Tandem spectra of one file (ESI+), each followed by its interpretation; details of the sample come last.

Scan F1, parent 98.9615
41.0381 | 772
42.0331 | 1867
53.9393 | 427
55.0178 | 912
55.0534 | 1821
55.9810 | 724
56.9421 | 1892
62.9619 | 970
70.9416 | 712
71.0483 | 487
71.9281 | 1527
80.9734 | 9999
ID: Reads as inorganic or metal-containing ion. A better scan would help confirm this.

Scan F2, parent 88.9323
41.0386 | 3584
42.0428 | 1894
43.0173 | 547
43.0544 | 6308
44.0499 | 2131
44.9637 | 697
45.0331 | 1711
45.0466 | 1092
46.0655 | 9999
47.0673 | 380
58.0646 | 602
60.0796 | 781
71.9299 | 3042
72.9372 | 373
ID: Probably not a sample metabolite as such: iron adduct ion, FeHO2+.

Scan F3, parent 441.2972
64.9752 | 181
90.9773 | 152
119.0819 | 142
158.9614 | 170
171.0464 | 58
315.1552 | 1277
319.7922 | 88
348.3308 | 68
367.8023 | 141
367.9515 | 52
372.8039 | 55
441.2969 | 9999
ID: C26H42NaO4+; most likely C26H42O4 as [M+Na]+. No structure assigned.
Ranked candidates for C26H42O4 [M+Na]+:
30% Diisononyl phthalate, CC(C)CCCCCCOC(=O)c1ccccc1C(=O)OCCCCCCC(C)C
4% Bis(3,5,5-trimethylhexyl) phthalate, CC(CCOC(=O)c1ccccc1C(=O)OCCC(C)CC(C)(C)C)CC(C)(C)C
4% bis(2,5-dimethylheptyl) benzene-1,2-dicarboxylate, CCC(C)CCC(C)COC(=O)c1ccccc1C(=O)OCC(C)CCC(C)CC
3% bis(2-ethylheptyl) benzene-1,2-dicarboxylate, CCCCCC(CC)COC(=O)c1ccccc1C(=O)OCC(CC)CCCCC
59% not listed
Annotated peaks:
315.1552 C17H24NaO4+
441.2969 C26H42NaO4+ (precursor)

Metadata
Source: Homo sapiens
Acquired on: 6545 Q-TOF LC/MS
Data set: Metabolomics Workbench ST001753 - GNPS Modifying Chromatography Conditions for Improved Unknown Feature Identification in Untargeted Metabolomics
